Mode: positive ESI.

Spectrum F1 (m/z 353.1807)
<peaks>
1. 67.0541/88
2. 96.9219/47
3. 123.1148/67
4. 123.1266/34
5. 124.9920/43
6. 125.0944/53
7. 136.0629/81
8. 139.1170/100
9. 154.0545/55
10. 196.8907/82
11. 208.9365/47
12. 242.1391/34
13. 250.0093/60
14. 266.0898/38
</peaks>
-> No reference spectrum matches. No confident formula. RT = 11.8 min

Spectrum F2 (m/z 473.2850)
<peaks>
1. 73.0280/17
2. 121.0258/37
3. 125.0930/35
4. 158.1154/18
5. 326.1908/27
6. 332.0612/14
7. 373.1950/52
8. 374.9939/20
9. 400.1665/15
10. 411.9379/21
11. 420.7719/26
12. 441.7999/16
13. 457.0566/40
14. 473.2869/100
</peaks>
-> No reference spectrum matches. No confident formula. RT = 11.8 min

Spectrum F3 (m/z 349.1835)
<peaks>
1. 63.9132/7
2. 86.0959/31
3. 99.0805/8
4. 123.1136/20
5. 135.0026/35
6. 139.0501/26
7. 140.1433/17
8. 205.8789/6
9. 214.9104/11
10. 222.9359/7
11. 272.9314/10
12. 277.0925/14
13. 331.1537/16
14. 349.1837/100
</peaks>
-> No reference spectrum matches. No confident formula. RT = 11.9 min

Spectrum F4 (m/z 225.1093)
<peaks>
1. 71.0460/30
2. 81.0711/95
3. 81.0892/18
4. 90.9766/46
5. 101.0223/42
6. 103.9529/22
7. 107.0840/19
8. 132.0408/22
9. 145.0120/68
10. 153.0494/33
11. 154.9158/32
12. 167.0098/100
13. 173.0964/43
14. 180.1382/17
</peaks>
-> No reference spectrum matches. No confident formula. RT = 11.9 min

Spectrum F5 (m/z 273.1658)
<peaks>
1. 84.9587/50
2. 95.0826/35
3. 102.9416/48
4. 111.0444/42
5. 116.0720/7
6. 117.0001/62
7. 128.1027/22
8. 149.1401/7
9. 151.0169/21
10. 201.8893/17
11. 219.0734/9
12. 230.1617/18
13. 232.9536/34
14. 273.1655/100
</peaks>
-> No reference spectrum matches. No confident formula. RT = 11.9 min

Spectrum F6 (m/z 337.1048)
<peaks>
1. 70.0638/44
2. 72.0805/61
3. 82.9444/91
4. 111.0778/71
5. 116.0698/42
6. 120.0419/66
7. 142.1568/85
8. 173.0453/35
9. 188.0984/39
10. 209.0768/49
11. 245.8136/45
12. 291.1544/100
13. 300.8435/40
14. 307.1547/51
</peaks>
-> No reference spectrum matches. No confident formula. RT = 12.1 min

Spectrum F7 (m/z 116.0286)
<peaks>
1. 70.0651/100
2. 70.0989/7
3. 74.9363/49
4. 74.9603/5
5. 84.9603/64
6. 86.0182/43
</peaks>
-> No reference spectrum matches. No confident formula. Neutral losses: CH2O to 86.0182. RT = 12.2 min

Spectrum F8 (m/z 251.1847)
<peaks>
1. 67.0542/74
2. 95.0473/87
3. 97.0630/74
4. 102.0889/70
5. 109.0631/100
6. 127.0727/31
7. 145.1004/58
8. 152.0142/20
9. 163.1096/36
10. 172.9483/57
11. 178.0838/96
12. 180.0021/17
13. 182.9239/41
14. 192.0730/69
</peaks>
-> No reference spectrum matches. No confident formula. RT = 12.2 min

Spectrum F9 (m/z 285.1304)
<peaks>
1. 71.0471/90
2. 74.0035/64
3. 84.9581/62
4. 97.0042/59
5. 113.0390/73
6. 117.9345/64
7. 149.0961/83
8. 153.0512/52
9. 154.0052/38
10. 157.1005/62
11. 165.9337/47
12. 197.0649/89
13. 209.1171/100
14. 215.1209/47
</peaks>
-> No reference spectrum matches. No confident formula. RT = 12.3 min

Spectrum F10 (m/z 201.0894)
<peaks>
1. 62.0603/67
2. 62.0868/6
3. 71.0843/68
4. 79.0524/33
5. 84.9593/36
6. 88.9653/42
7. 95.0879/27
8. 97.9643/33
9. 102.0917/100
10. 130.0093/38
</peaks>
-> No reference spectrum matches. No confident formula. RT = 12.4 min

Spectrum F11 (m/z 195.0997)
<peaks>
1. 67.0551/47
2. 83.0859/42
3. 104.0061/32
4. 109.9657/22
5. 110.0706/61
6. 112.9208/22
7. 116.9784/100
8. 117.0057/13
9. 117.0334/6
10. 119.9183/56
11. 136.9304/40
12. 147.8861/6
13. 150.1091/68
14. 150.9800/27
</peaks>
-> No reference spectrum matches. No confident formula. RT = 12.4 min

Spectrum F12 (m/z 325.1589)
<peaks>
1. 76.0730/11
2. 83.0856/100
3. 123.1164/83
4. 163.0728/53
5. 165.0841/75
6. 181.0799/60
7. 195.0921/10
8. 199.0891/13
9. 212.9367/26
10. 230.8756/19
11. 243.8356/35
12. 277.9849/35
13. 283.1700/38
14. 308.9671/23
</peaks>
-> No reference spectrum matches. No confident formula. RT = 12.7 min

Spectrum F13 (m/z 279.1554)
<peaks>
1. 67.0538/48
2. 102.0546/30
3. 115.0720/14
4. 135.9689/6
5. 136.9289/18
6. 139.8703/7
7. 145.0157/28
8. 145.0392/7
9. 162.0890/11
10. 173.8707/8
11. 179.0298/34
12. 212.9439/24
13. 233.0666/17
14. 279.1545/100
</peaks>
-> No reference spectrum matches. No confident formula. RT = 12.7 min

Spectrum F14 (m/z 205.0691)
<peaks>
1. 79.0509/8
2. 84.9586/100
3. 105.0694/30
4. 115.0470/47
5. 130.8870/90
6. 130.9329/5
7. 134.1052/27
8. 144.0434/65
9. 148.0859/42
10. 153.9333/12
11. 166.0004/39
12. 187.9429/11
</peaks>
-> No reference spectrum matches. No confident formula. RT = 12.8 min

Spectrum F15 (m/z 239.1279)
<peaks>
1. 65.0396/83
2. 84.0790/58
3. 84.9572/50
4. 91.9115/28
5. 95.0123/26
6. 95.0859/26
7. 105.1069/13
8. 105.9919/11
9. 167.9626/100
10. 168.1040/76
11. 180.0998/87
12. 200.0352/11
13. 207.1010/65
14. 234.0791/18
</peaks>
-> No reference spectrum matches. No confident formula. Neutral losses: CH4O to 207.1010. RT = 12.8 min

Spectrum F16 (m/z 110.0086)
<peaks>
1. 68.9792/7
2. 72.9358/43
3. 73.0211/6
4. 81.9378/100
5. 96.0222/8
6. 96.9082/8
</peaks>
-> Reads as inorganic or metal-containing ion. RT = 12.9 min

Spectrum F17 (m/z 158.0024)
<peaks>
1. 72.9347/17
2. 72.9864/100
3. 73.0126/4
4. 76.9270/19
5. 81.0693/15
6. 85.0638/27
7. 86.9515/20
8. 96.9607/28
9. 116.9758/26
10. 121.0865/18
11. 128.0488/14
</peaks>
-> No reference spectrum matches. No confident formula. RT = 13.2 min

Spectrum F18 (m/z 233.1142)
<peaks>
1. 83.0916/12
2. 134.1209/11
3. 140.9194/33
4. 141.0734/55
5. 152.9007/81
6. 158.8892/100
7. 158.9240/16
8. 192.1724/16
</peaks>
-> Best ion formula, uncertain: C12H18NaO3+. Possibly formed in the source. Much of the strong signal is not assigned to this ion. RT = 13.4 min

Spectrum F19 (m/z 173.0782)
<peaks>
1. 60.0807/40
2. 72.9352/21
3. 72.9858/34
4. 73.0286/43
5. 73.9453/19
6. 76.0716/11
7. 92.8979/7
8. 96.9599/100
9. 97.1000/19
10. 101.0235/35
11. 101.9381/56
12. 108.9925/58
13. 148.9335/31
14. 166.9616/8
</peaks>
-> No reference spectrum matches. No confident formula. RT = 13.5 min

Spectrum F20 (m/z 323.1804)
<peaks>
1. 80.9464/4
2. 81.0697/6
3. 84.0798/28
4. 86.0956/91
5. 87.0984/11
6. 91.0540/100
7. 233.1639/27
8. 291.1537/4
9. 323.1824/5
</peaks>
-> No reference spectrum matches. Ranked ion formulas (unconfirmed): C13H27N2O7+ (score 0.19, explains 57%). RT = 13.6 min

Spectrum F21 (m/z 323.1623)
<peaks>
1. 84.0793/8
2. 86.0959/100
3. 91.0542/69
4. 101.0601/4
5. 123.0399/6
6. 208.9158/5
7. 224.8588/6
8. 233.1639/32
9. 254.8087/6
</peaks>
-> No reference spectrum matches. No confident formula. RT = 13.6 min

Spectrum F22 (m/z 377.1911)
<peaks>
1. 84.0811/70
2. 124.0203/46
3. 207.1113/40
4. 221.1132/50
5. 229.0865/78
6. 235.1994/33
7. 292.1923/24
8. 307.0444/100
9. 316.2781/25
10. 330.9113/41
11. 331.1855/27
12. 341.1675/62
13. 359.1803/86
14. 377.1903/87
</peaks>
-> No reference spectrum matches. No confident formula. Neutral losses: H2O to 359.1803, CH2O2 to 331.1855. RT = 13.9 min

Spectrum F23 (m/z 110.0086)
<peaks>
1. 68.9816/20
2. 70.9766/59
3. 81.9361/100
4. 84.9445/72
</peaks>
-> Reads as inorganic or metal-containing ion. RT = 13.9 min

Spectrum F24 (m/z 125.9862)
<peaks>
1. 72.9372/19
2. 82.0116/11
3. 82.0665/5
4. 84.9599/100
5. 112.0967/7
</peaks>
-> Reads as inorganic or metal-containing ion. RT = 14.0 min

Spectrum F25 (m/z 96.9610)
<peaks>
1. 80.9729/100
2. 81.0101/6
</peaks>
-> Reads as inorganic or metal-containing ion. This scan alone may not settle the call. RT = 14.1 min

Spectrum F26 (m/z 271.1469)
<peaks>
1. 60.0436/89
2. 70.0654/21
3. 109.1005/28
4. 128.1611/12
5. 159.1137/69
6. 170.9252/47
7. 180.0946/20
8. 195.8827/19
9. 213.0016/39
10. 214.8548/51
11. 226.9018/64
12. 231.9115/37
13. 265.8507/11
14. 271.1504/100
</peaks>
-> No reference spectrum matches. No confident formula. RT = 14.1 min

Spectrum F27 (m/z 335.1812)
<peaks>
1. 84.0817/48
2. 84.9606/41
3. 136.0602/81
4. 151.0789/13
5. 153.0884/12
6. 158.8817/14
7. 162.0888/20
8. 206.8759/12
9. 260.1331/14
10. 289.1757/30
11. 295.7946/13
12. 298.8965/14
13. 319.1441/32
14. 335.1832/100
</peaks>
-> Best ion formula, uncertain: C15H31N2O2S2+. This spectrum alone may not be enough to confirm it. Much of the strong signal is not assigned to this ion. RT = 14.2 min

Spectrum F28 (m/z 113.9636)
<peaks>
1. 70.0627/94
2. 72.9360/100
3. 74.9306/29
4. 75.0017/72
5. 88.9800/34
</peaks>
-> Reads as inorganic or metal-containing ion. This scan alone may not settle the call. RT = 14.3 min

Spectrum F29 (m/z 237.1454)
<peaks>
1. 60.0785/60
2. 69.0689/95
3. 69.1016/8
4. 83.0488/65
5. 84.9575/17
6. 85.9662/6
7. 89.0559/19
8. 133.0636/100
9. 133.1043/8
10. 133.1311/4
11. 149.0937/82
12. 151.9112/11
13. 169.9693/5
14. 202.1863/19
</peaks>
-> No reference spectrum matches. No confident formula. RT = 14.3 min

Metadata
Organism or sample type: Homo sapiens
Instrument: 6540 Q-TOF LC/MS
Study design: Human MAIT cells from healthy donors were stimulated for 16 h with cytokines (IL-12/IL-18), anti-CD3/CD28 antibodies or both, and compared with unstimulated cells. The study asks how TCR-dependent and TCR-independent stimulation change the intracellular metabolome.
Material: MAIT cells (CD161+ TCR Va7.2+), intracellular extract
Time: 16 h
Treatment: IL-12/IL-18 cytokines
Study: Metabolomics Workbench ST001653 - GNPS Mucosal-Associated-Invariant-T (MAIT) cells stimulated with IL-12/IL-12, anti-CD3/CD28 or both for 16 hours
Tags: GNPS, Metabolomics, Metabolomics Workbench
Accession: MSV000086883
